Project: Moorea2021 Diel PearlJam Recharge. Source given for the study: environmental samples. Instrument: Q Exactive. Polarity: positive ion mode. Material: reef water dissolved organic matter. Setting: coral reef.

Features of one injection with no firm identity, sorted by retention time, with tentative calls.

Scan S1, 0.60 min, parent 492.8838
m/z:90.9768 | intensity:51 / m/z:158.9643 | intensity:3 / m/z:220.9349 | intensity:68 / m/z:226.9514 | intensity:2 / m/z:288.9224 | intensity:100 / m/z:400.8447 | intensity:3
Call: Likely inorganic or metal-containing ion.

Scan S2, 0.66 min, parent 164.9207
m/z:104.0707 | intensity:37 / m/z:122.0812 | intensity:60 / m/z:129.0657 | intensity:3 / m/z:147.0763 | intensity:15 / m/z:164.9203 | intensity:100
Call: No confident match or formula.

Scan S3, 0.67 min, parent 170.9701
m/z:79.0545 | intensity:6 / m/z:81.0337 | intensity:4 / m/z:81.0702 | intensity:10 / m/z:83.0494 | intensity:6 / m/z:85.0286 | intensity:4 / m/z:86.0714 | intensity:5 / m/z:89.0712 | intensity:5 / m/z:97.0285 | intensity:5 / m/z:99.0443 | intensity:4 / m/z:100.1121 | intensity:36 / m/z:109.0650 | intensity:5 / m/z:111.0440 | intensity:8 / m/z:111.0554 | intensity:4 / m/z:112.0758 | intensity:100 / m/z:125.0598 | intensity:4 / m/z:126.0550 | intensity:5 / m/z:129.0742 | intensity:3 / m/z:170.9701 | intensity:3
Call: No annotation.

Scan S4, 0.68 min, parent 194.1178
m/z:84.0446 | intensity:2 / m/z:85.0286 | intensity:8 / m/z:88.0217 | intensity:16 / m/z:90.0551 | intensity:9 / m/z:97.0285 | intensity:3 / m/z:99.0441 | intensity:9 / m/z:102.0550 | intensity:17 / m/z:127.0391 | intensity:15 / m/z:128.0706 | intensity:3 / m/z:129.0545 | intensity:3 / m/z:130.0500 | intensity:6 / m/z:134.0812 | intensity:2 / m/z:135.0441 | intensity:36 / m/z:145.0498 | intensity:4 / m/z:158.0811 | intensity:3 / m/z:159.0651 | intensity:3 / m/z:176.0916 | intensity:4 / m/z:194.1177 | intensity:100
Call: Mass differences fit C3H9N to 135.0441. Fragments with one fitting formula: 128.0706 C6H10NO2+, 102.0550 C4H8NO2+, 99.0441 C5H7O2+, 97.0285 C5H5O2+, 90.0551 C3H8NO2+, 85.0286 C4H5O2+, 84.0446 C4H6NO+.

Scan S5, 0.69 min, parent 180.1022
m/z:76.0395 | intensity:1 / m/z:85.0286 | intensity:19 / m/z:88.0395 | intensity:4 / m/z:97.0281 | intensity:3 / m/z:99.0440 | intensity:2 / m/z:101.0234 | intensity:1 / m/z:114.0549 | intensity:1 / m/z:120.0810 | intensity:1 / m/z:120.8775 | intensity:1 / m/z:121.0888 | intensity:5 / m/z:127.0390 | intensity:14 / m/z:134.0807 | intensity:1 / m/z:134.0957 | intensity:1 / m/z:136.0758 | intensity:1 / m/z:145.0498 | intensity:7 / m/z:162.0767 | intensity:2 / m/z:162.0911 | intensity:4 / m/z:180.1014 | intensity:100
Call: Mass differences fit H2O to 162.0911. Fragments with one fitting formula: 162.0911 C10H12NO+, 120.0810 C8H10N+, 114.0549 C5H8NO2+, 99.0440 C5H7O2+, 97.0281 C5H5O2+, 88.0395 C3H6NO2+, 85.0286 C4H5O2+, 76.0395 C2H6NO2+.

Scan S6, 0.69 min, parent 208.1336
m/z:84.0558 | intensity:4 / m/z:87.0442 | intensity:4 | ion:C4H7O2+ / m/z:88.0758 | intensity:28 | ion:C4H10NO+ / m/z:99.0441 | intensity:11 | ion:C5H7O2+ / m/z:104.0707 | intensity:44 | ion:C4H10NO2+ / m/z:112.0759 | intensity:4 | ion:C6H10NO+ / m/z:116.0707 | intensity:42 | ion:C5H10NO2+ / m/z:130.0864 | intensity:4 | ion:C6H12NO2+ / m/z:142.0865 | intensity:9 | ion:C7H12NO2+ / m/z:144.0657 | intensity:6 / m/z:146.1179 | intensity:5 / m/z:148.0969 | intensity:35 / m/z:149.0601 | intensity:6 | ion:C9H9O2+ / m/z:172.0971 | intensity:3 / m/z:173.0808 | intensity:4 / m/z:190.1068 | intensity:6 / m/z:190.1222 | intensity:4 | ion:C12H16NO+ / m/z:208.1335 | intensity:100 | ion:C12H18NO2+ precursor
Call: Best ion formula, uncertain: C12H18NO2+.

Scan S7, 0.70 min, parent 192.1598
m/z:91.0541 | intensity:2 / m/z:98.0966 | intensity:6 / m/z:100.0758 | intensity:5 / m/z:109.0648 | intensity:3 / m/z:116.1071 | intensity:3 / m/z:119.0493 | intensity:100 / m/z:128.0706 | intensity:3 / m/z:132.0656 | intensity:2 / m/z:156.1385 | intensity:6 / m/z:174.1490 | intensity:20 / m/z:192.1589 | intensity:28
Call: Mass differences fit H2O to 174.1490. Fragments with one fitting formula: 174.1490 C9H20NO2+.

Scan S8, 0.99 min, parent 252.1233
m/z:84.0559 | intensity:2 / m/z:87.0443 | intensity:2 | ion:C4H7O2+ / m/z:122.0965 | intensity:1 | ion:C8H12N+ / m/z:175.0970 | intensity:2 | ion:C8H15O4+ / m/z:176.1073 | intensity:2 | ion:C11H14NO+ / m/z:177.1151 | intensity:5 | ion:C11H15NO+• / m/z:180.1022 | intensity:11 | ion:C10H14NO2+ / m/z:192.1021 | intensity:1 | ion:C11H14NO2+ / m/z:192.1380 | intensity:1 / m/z:206.1177 | intensity:1 | ion:C12H16NO2+ / m/z:208.1453 | intensity:2 / m/z:217.1072 | intensity:1 / m/z:234.0763 | intensity:1 / m/z:234.1118 | intensity:3 | ion:C13H16NO3+ / m/z:234.1481 | intensity:2 / m/z:234.1855 | intensity:1 / m/z:235.1069 | intensity:1 / m/z:252.1237 | intensity:100 | ion:C13H18NO4+ precursor
Call: Ion C13H18NO4+, likely [M+H]+ of C13H17NO4; structure open.

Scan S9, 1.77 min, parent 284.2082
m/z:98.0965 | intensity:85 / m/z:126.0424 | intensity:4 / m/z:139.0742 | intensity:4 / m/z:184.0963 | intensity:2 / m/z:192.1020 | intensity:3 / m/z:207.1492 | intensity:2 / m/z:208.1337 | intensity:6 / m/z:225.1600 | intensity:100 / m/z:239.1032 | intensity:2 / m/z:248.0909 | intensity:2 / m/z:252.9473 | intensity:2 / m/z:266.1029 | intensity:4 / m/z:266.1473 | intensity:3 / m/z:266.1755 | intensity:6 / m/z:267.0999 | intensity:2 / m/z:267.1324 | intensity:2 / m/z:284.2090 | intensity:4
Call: Fragments with one fitting formula: 98.0965 C6H12N+.

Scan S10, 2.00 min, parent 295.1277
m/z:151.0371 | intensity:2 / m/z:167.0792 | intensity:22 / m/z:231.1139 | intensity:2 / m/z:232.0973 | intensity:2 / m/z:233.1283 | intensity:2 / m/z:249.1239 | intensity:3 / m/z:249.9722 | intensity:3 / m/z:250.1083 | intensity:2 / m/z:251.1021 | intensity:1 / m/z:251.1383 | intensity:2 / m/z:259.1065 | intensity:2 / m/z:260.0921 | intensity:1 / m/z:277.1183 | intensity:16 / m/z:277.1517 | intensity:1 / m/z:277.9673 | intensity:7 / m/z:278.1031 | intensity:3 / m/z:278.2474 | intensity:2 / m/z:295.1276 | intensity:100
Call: Best ion formula, uncertain: C12H20N2NaO5+. Another ion of the same compound would help confirm this.

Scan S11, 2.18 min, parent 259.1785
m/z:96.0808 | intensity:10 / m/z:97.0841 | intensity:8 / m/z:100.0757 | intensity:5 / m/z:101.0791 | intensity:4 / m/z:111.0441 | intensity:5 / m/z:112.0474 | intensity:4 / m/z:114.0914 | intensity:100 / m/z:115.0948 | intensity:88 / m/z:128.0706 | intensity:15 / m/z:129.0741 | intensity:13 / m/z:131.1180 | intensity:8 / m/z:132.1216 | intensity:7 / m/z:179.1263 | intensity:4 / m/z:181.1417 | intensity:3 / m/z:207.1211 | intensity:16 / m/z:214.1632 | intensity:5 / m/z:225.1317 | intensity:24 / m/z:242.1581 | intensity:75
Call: Fragments with one fitting formula: 131.1180 C6H15N2O+, 114.0914 C6H12NO+, 100.0757 C5H10NO+, 96.0808 C6H10N+.

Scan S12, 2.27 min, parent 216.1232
m/z:83.0494 | intensity:3 | ion:C5H7O+ / m/z:85.0647 | intensity:1 | ion:C5H9O+ / m/z:88.0758 | intensity:2 | ion:C4H10NO+ / m/z:111.0443 | intensity:3 | ion:C6H7O2+ / m/z:124.0756 | intensity:1 | ion:C7H10NO+ / m/z:129.0547 | intensity:4 | ion:C6H9O3+ / m/z:144.0654 | intensity:1 | ion:C6H10NO3+ / m/z:152.0702 | intensity:2 | ion:C8H10NO2+ / m/z:154.1227 | intensity:11 | ion:C9H16NO+ / m/z:156.1019 | intensity:1 | ion:C8H14NO2+ / m/z:170.0812 | intensity:3 | ion:C8H12NO3+ / m/z:170.1174 | intensity:1 | ion:C9H16NO2+ / m/z:181.0856 | intensity:1 | ion:C10H13O3+ / m/z:184.0599 | intensity:1 / m/z:198.0762 | intensity:10 / m/z:198.1126 | intensity:1 | ion:C10H16NO3+ / m/z:198.9753 | intensity:1 / m/z:216.1230 | intensity:100 | ion:C10H18NO4+ precursor
Call: Ion C10H18NO4+, likely [M+H]+ of C10H17NO4; structure open.

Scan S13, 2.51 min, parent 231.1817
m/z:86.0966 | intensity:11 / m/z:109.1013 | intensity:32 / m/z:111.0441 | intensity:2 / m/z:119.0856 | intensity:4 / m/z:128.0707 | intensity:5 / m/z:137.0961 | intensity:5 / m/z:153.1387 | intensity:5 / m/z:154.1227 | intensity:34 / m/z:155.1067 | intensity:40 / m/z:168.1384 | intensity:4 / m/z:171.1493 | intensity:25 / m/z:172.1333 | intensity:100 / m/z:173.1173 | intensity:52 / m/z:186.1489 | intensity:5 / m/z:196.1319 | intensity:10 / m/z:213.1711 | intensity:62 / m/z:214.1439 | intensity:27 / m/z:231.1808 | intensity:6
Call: Mass differences fit H2O to 213.1711. Fragments with one fitting formula: 173.1173 C9H17O3+, 172.1333 C9H18NO2+, 171.1493 C9H19N2O+, 154.1227 C9H16NO+, 153.1387 C9H17N2+, 109.1013 C8H13+, 86.0966 C5H12N+.

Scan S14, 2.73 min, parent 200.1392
m/z:88.9685 | intensity:6 / m/z:95.0856 | intensity:34 | ion:C7H11+ / m/z:97.0648 | intensity:5 | ion:C6H9O+ / m/z:97.1014 | intensity:13 | ion:C7H13+ / m/z:99.0441 | intensity:7 | ion:C5H7O2+ / m/z:107.9505 | intensity:5 / m/z:110.0601 | intensity:7 | ion:C6H8NO+ / m/z:128.9508 | intensity:31 / m/z:135.9454 | intensity:11 / m/z:140.0701 | intensity:6 | ion:C7H10NO2+ / m/z:140.1070 | intensity:63 | ion:C8H14NO+ / m/z:146.9619 | intensity:12 / m/z:158.1177 | intensity:100 | ion:C8H16NO2+ / m/z:158.9612 | intensity:10 / m/z:177.0335 | intensity:6 / m/z:182.1174 | intensity:8 / m/z:190.0922 | intensity:8 / m/z:200.1393 | intensity:31 | ion:C9H18N3O2+ precursor
Call: Best ion formula, uncertain: C9H18N3O2+. Another ion of the same compound would help confirm this.

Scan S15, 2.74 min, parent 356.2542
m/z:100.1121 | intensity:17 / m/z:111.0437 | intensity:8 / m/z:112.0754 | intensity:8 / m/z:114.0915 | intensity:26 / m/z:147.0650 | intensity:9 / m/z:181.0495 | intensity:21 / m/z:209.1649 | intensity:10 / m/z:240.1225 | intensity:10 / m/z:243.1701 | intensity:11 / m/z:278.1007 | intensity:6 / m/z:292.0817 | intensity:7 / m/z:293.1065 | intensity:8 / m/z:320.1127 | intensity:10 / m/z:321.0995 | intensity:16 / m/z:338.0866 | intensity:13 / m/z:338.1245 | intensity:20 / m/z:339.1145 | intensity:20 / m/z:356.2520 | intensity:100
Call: Fragments with one fitting formula: 147.0650 C6H11O4+, 114.0915 C6H12NO+, 112.0754 C6H10NO+, 111.0437 C6H7O2+, 100.1121 C6H14N+.

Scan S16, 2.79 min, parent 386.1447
m/z:114.0914 | intensity:46 / m/z:215.1063 | intensity:22 | ion:C14H15O2+ / m/z:243.1018 | intensity:23 | ion:C15H15O3+ / m/z:259.0963 | intensity:38 | ion:C15H15O4+ / m/z:277.1078 | intensity:20 | ion:C15H17O5+ / m/z:287.0912 | intensity:39 | ion:C16H15O5+ / m/z:287.1265 | intensity:21 / m/z:305.1030 | intensity:44 | ion:C16H17O6+ / m/z:315.0863 | intensity:24 | ion:C17H15O6+ / m/z:315.1230 | intensity:25 / m/z:323.1146 | intensity:34 / m/z:333.0971 | intensity:63 | ion:C17H17O7+ / m/z:333.1342 | intensity:43 / m/z:351.0699 | intensity:20 / m/z:351.1095 | intensity:100 / m/z:351.1437 | intensity:19 / m/z:369.1186 | intensity:78 | ion:C17H21O9+ / m/z:386.1432 | intensity:29 | ion:C17H24NO9+ precursor
Call: The ion is C17H24NO9+.

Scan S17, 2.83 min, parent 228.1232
m/z:86.0602 | intensity:8 | ion:C4H8NO+ / m/z:100.1121 | intensity:9 | ion:C6H14N+ / m/z:101.0597 | intensity:2 / m/z:101.1153 | intensity:7 / m/z:114.0914 | intensity:100 | ion:C6H12NO+ / m/z:115.0948 | intensity:86 / m/z:136.0759 | intensity:2 / m/z:150.0913 | intensity:9 | ion:C9H12NO+ / m/z:163.9403 | intensity:4 / m/z:168.0658 | intensity:3 / m/z:168.1016 | intensity:4 | ion:C9H14NO2+ / m/z:178.0864 | intensity:10 | ion:C10H12NO2+ / m/z:182.0813 | intensity:5 | ion:C9H12NO3+ / m/z:210.0761 | intensity:4 / m/z:210.1127 | intensity:5 | ion:C11H16NO3+ / m/z:210.1489 | intensity:2 / m/z:210.1666 | intensity:5 / m/z:228.1235 | intensity:6 | ion:C11H18NO4+ precursor
Call: Ion C11H18NO4+, likely [M+H]+ of C11H17NO4; structure open.

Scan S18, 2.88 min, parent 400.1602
m/z:227.1062 | intensity:18 | ion:C15H15O2+ / m/z:245.1169 | intensity:19 | ion:C15H17O3+ / m/z:255.1015 | intensity:21 | ion:C16H15O3+ / m/z:273.1121 | intensity:30 | ion:C16H17O4+ / m/z:301.1067 | intensity:43 | ion:C17H17O5+ / m/z:319.0819 | intensity:27 | ion:C16H15O7+ / m/z:319.1180 | intensity:50 | ion:C17H19O6+ / m/z:329.1022 | intensity:28 | ion:C18H17O6+ / m/z:337.0929 | intensity:22 | ion:C16H17O8+ / m/z:337.1310 | intensity:32 / m/z:347.0756 | intensity:25 / m/z:347.1134 | intensity:56 | ion:C18H19O7+ / m/z:347.1490 | intensity:20 / m/z:365.0861 | intensity:52 / m/z:365.1248 | intensity:100 / m/z:383.0892 | intensity:27 / m/z:383.1384 | intensity:45 / m/z:400.1617 | intensity:26 | ion:C18H26NO9+ precursor
Call: Ion C18H26NO9+, likely [M+NH4]+ of C18H22O9; structure open.

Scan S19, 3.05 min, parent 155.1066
m/z:79.0545 | intensity:12 | ion:C6H7+ / m/z:81.0701 | intensity:38 | ion:C6H9+ / m/z:83.0493 | intensity:9 | ion:C5H7O+ / m/z:85.0650 | intensity:13 | ion:C5H9O+ / m/z:93.0700 | intensity:16 | ion:C7H9+ / m/z:95.0492 | intensity:38 | ion:C6H7O+ / m/z:95.0856 | intensity:51 | ion:C7H11+ / m/z:97.0649 | intensity:89 | ion:C6H9O+ / m/z:99.0442 | intensity:49 | ion:C5H7O2+ / m/z:109.0649 | intensity:38 | ion:C7H9O+ / m/z:109.1013 | intensity:18 | ion:C8H13+ / m/z:111.0441 | intensity:31 | ion:C6H7O2+ / m/z:113.9637 | intensity:9 / m/z:114.0917 | intensity:9 / m/z:127.0756 | intensity:10 | ion:C7H11O2+ / m/z:137.0601 | intensity:13 / m/z:137.0962 | intensity:20 | ion:C9H13O+ / m/z:155.1068 | intensity:100 | ion:C9H15O2+ precursor
Call: Ion C9H15O2+, likely [M+H]+ of C9H14O2; structure open.

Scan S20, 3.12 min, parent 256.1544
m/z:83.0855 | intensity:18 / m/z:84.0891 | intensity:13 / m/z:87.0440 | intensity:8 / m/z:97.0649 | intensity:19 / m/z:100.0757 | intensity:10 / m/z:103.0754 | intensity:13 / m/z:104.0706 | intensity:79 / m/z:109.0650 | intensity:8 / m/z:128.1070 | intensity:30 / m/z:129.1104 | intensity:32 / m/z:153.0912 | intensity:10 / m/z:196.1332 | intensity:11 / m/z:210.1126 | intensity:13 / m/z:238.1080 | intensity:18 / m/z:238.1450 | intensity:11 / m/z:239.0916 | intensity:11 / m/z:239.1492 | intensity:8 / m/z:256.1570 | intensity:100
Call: Mass differences fit H2O to 238.1450, C2H6O to 210.1126, C2H4O2 to 196.1332. Fragments with one fitting formula: 153.0912 C9H13O2+, 128.1070 C7H14NO+, 109.0650 C7H9O+, 104.0706 C4H10NO2+, 103.0754 C5H11O2+, 100.0757 C5H10NO+, 97.0649 C6H9O+, 87.0440 C4H7O2+, 83.0855 C6H11+.

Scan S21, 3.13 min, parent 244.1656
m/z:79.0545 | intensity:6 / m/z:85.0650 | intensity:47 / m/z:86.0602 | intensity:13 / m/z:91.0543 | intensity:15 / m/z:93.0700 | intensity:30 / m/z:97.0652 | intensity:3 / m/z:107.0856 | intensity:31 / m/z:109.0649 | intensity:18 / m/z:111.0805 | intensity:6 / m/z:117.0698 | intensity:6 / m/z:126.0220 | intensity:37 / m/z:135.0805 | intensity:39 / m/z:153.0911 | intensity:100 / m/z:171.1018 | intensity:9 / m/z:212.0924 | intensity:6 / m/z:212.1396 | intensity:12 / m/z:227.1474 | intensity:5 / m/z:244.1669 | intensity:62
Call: Mass differences fit CH4O to 212.1396. Ranked ion formulas (unconfirmed): C11H22N3O3+ (score 0.88, explains 82%). Top candidate: [M+H]+ of C11H21N3O3. Assuming C11H22N3O3+: fragments: 212.1396 C10H18N3O2+, 171.1018 C9H15O3+, 153.0911 C9H13O2+, 135.0805 C9H11O+, 117.0698 C9H9+, 111.0805 C7H11O+, 109.0649 C7H9O+, 107.0856 C8H11+, 93.0700 C7H9+, 91.0543 C7H7+, 86.0602 C4H8NO+, 85.0650 C5H9O+, 79.0545 C6H7+.

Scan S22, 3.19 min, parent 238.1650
m/z:87.0444 | intensity:4 / m/z:89.0599 | intensity:76 | ion:C4H9O2+ / m/z:101.0599 | intensity:3 / m/z:133.0860 | intensity:100 | ion:C6H13O3+ / m/z:150.0913 | intensity:3 / m/z:160.0401 | intensity:3 / m/z:164.0706 | intensity:4 / m/z:164.1074 | intensity:9 / m/z:178.0860 | intensity:3 / m/z:179.1060 | intensity:10 / m/z:180.1030 | intensity:3 / m/z:192.1027 | intensity:7 / m/z:202.1235 | intensity:3 / m/z:206.0803 | intensity:4 / m/z:220.0618 | intensity:7 / m/z:220.0966 | intensity:14 / m/z:220.1344 | intensity:8 / m/z:221.1388 | intensity:54 | ion:C10H21O5+
Call: [M+NH4]+ of C10H20O5, probably 15-Crown-5, C1COCCOCCOCCOCCO1.
Candidates for C10H20O5 [M+NH4]+, with the chance of each: 15-Crown-5, C1COCCOCCOCCOCCO1: 0.70; other: 0.30

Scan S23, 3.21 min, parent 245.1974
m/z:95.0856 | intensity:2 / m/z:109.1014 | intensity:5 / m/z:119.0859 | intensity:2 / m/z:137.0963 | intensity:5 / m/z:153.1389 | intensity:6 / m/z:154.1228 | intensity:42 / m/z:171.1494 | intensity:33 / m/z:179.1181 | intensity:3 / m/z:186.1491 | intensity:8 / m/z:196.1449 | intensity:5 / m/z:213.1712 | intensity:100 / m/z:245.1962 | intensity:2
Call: Mass differences fit CH4O to 213.1712. Fragments with one fitting formula: 171.1494 C9H19N2O+, 154.1228 C9H16NO+, 153.1389 C9H17N2+, 109.1014 C8H13+. Ranked ion formulas (unconfirmed): C11H25N4O2+ (score 0.36, explains 83%).

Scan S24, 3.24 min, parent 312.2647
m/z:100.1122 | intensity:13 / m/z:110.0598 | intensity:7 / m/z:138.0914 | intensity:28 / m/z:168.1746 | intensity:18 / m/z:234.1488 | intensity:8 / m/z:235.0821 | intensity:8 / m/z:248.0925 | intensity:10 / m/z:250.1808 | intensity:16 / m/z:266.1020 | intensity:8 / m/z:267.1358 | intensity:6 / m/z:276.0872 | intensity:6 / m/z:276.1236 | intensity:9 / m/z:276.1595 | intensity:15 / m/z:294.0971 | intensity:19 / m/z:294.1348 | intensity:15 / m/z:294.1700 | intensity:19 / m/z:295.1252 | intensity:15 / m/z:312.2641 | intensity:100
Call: Fragments with one fitting formula: 168.1746 C11H22N+, 138.0914 C8H12NO+, 110.0598 C6H8NO+, 100.1122 C6H14N+.

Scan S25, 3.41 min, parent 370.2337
m/z:98.0965 | intensity:100 | ion:C6H12N+ / m/z:112.0757 | intensity:9 | ion:C6H10NO+ / m/z:114.0915 | intensity:40 | ion:C6H12NO+ / m/z:128.0706 | intensity:11 | ion:C6H10NO2+ / m/z:208.1334 | intensity:16 | ion:C12H18NO2+ / m/z:225.1601 | intensity:56 | ion:C12H21N2O2+ / m/z:226.1437 | intensity:9 | ion:C12H20NO3+ / m/z:240.1234 | intensity:35 | ion:C12H18NO4+ / m/z:241.1552 | intensity:16 | ion:C12H21N2O3+ / m/z:299.1282 | intensity:10 / m/z:307.1207 | intensity:9 / m/z:317.1027 | intensity:11 / m/z:317.1393 | intensity:12 / m/z:335.1144 | intensity:22 / m/z:335.1498 | intensity:9 / m/z:352.1419 | intensity:11 / m/z:353.1221 | intensity:17 / m/z:370.2309 | intensity:34 | ion:C18H32N3O5+ precursor
Call: Best ion formula, uncertain: C18H32N3O5+.
